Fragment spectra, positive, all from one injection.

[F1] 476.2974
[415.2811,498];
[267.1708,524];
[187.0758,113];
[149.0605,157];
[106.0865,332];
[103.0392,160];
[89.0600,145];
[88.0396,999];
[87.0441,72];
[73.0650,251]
By mass alone: 106.0865 C4H12NO2+, 103.0392 C4H7O3+, 89.0600 C4H9O2+, 88.0396 C3H6NO2+, 87.0441 C4H7O2+, 73.0650 C4H9O+. Ranked ion formulas (unconfirmed): C22H42N3O8+ (score 0.11, explains 82%). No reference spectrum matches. RT 844 s.

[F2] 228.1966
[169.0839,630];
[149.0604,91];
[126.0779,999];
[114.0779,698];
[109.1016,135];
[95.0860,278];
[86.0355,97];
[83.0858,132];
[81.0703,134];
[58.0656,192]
Ion formula C13H26NO2+; adduct and structure open. This scan alone may not settle the call. Much of the strong signal is not assigned to this ion. RT 932 s.

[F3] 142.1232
[142.1232,999] "precursor";
[128.0198,103];
[124.0844,238];
[124.0760,55];
[96.0892,314];
[96.0810,62] "C6H10N+";
[86.0604,70] "C4H8NO+";
[72.0810,86] "C4H10N+";
[70.0655,161] "C4H8N+";
[56.0499,201] "C3H6N+"
Ion formula C8H16NO+; adduct and structure open. RT 644 s.

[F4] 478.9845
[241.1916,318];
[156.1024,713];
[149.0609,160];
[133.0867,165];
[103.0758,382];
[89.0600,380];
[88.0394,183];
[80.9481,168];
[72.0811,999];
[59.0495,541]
By mass alone: 156.1024 C8H14NO2+, 133.0867 C6H13O3+, 103.0758 C5H11O2+, 89.0600 C4H9O2+, 88.0394 C3H6NO2+, 72.0811 C4H10N+, 59.0495 C3H7O+. No formula scored well. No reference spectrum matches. RT 852 s.

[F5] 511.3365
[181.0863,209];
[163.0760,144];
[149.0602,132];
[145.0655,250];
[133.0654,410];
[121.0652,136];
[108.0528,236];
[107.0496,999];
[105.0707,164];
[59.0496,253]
By mass alone: 121.0652 C8H9O+, 107.0496 C7H7O+, 59.0496 C3H7O+. No formula scored well. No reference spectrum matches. RT 939 s.

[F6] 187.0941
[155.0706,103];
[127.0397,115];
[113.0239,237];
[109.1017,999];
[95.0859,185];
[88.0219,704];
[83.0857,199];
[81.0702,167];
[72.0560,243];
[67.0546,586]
By mass alone: 127.0397 C6H7O3+, 113.0239 C5H5O3+, 72.0560 C2H6N3+. No formula scored well. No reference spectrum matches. RT 819 s.

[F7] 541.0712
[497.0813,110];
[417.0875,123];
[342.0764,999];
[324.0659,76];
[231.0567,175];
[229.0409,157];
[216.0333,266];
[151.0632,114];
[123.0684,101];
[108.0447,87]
Neutral losses: CO2 to 497.0813. By mass alone: 108.0447 C6H6NO+. No formula scored well. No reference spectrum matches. RT 647 s.

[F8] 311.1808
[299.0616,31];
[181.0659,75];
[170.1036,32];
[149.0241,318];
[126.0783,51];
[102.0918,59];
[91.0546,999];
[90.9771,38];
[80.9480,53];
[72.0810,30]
By mass alone: 102.0918 C5H12NO+, 91.0546 C7H7+. No formula scored well. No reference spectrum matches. RT 728 s.

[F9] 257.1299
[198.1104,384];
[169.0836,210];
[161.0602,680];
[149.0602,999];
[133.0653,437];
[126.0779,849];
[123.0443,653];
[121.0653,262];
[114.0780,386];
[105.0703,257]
By mass alone: 123.0443 C7H7O2+, 121.0653 C8H9O+, 105.0703 C8H9+. No formula scored well. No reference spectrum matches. RT 667 s.

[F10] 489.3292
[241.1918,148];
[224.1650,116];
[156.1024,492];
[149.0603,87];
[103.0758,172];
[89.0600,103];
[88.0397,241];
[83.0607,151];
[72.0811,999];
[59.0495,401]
By mass alone: 156.1024 C8H14NO2+, 103.0758 C5H11O2+, 89.0600 C4H9O2+, 88.0397 C3H6NO2+, 83.0607 C4H7N2+, 72.0811 C4H10N+, 59.0495 C3H7O+. Ranked ion formulas (unconfirmed): C23H45N4O7+ (score 0.31, explains 94%). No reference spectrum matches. RT 834 s.

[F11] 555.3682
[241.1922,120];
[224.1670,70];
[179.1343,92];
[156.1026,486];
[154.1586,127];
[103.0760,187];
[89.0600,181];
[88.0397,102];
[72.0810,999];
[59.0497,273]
By mass alone: 156.1026 C8H14NO2+, 103.0760 C5H11O2+, 89.0600 C4H9O2+, 88.0397 C3H6NO2+, 72.0810 C4H10N+, 59.0497 C3H7O+. No formula scored well. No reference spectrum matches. RT 838 s.

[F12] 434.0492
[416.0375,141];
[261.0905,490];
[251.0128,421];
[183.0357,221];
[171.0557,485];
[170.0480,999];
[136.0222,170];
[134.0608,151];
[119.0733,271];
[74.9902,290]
Neutral losses: H2O to 416.0375. Ranked ion formulas (unconfirmed): C18H16N3O6S2+ (score 0.13, explains 96%). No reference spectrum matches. RT 648 s.

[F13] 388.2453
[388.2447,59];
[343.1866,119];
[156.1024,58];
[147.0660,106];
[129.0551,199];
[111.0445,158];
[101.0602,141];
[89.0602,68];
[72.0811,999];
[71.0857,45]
Neutral losses: C2H7N to 343.1866. Ranked ion formulas (unconfirmed): C18H34N3O6+ (score 0.52, explains 89%). Top candidate: [M+H]+ of C18H33N3O6. Assuming C18H34N3O6+: assigned ions: 343.1866 C16H27N2O6+, 156.1024 C8H14NO2+, 147.0660 C6H11O4+, 129.0551 C6H9O3+, 111.0445 C6H7O2+, 101.0602 C5H9O2+, 89.0602 C4H9O2+, 72.0811 C4H10N+, 71.0857 C5H11+. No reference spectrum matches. RT 723 s.

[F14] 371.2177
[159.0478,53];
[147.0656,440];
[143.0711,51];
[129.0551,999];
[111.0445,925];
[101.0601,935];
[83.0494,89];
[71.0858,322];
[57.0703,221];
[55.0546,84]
By mass alone: 147.0656 C6H11O4+, 143.0711 C7H11O3+, 129.0551 C6H9O3+, 111.0445 C6H7O2+, 101.0601 C5H9O2+, 83.0494 C5H7O+, 71.0858 C5H11+, 57.0703 C4H9+, 55.0546 C4H7+. Ranked ion formulas (unconfirmed): C18H31N2O6+ (score 0.10, explains 77%). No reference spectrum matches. RT 780 s.

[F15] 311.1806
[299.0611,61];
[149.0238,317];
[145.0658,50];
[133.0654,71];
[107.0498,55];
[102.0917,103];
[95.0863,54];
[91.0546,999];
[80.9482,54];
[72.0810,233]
By mass alone: 107.0498 C7H7O+, 102.0917 C5H12NO+, 91.0546 C7H7+, 72.0810 C4H10N+. No formula scored well. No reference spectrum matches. RT 811 s.

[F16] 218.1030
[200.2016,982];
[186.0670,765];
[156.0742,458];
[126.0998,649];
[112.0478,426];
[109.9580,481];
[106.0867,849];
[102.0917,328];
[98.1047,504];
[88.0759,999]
By mass alone: 106.0867 C4H12NO2+, 102.0917 C5H12NO+, 88.0759 C4H10NO+. No formula scored well. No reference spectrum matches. RT 825 s.

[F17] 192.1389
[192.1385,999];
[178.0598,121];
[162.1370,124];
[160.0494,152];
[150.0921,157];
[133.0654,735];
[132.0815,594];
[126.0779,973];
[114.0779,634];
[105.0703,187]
Ion formula probably C12H18NO+. RT 770 s.

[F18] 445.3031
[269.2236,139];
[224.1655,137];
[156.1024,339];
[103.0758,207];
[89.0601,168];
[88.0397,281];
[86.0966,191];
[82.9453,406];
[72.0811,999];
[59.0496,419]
By mass alone: 156.1024 C8H14NO2+, 103.0758 C5H11O2+, 89.0601 C4H9O2+, 88.0397 C3H6NO2+, 86.0966 C5H12N+, 72.0811 C4H10N+, 59.0496 C3H7O+. No formula scored well. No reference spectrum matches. RT 835 s.

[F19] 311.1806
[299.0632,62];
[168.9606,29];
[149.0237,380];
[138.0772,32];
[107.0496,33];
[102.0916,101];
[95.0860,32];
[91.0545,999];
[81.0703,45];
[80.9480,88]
By mass alone: 102.0916 C5H12NO+, 91.0545 C7H7+. No formula scored well. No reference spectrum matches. RT 775 s.

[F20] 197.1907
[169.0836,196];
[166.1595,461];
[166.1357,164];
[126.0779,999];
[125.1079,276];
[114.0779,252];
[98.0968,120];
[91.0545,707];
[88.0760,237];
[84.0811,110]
By mass alone: 166.1595 C11H20N+, 125.1079 C7H13N2+. No formula scored well. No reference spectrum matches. RT 894 s.

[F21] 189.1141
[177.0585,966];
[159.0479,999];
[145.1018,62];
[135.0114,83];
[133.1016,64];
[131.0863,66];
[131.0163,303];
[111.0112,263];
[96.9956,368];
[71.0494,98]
By mass alone: 145.1018 C11H13+, 133.1016 C10H13+, 131.0863 C10H11+, 71.0494 C4H7O+. No formula scored well. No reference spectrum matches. RT 752 s.

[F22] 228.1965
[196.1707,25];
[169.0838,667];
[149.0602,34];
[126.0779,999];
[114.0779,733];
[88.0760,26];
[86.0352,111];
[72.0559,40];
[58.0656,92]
Ion formula C13H26NO2+; adduct and structure open. This scan alone may not settle the call. Much of the strong signal is not assigned to this ion. RT 859 s.

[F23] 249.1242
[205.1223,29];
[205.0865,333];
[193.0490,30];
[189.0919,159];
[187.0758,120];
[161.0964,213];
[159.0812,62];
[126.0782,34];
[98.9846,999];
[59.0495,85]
Ion formula probably C13H17N2O3+. The call may need more than this one scan. Much of the strong signal is not assigned to this ion. RT 656 s.

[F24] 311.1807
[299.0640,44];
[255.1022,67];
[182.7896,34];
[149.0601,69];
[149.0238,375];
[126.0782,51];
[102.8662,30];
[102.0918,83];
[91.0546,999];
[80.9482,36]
By mass alone: 102.0918 C5H12NO+, 91.0546 C7H7+. No formula scored well. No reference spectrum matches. RT 666 s.

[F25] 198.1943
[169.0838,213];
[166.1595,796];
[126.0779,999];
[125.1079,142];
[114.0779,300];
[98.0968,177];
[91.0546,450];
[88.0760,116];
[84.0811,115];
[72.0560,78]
No formula scored well. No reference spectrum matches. RT 814 s.

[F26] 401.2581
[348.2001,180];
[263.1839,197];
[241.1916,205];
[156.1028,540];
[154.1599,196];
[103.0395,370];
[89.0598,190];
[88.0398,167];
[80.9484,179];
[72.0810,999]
By mass alone: 156.1028 C8H14NO2+, 154.1599 C10H20N+, 103.0395 C4H7O3+, 89.0598 C4H9O2+, 88.0398 C3H6NO2+, 72.0810 C4H10N+. No formula scored well. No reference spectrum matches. RT 752 s.

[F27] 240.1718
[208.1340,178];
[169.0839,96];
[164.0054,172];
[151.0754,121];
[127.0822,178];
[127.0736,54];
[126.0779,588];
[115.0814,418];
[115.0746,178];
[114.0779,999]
Ion formula probably C12H22N3O2+. This scan alone may not settle the call. RT 699 s.

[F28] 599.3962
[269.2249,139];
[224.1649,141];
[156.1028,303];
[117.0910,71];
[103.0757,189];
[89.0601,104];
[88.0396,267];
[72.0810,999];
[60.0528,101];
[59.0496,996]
By mass alone: 156.1028 C8H14NO2+, 117.0910 C6H13O2+, 103.0757 C5H11O2+, 89.0601 C4H9O2+, 88.0396 C3H6NO2+, 72.0810 C4H10N+, 59.0496 C3H7O+. No formula scored well. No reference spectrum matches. RT 857 s.

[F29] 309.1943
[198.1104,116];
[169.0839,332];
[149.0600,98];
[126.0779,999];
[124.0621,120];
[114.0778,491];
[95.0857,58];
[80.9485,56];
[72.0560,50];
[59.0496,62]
By mass alone: 95.0857 C7H11+, 59.0496 C3H7O+. No formula scored well. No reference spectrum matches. RT 695 s.

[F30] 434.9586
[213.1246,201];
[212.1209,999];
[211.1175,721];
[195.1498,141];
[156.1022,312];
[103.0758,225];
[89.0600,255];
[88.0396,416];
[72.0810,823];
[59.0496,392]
By mass alone: 156.1022 C8H14NO2+, 103.0758 C5H11O2+, 89.0600 C4H9O2+, 88.0396 C3H6NO2+, 72.0810 C4H10N+, 59.0496 C3H7O+. No formula scored well. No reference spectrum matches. RT 862 s.

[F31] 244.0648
[202.0880,88];
[180.1026,59] "C10H14NO2+";
[168.0017,130];
[153.0791,842] "C8H11NO2+•";
[152.0804,62];
[141.0490,59];
[138.0555,999] "C7H8NO2+";
[105.0704,62] "C8H9+";
[102.0917,75];
[93.0703,62] "C7H9+"
Ion formula probably C10H14NO4S+. Class: Benzene and substituted derivatives. RT 647 s.

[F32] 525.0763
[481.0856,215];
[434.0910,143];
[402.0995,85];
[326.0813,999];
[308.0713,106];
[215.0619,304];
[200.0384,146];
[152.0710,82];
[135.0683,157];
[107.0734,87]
Neutral losses: CO2 to 481.0856. By mass alone: 152.0710 C8H10NO2+. No formula scored well. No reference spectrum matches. RT 703 s.

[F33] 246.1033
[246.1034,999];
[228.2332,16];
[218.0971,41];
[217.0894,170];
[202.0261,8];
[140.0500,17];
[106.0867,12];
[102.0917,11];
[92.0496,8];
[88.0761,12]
C16H12N3+; most likely C16H11N3 as [M+H]+. No structure assigned. RT 946 s.

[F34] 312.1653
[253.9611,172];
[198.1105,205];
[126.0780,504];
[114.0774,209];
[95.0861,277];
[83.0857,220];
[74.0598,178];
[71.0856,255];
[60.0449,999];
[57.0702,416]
By mass alone: 95.0861 C7H11+, 83.0857 C6H11+, 71.0856 C5H11+, 60.0449 C2H6NO+, 57.0702 C4H9+. No formula scored well. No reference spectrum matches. RT 938 s.

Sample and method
Acquired on: Q Exactive
Preparation in this study: Wastewater effluent samples, LC-HRMS/MS on Q Exactive, positive ionisation mode.
Material: wastewater effluent
Method: positive mode LC-MS/MS Q Exactive
Dataset: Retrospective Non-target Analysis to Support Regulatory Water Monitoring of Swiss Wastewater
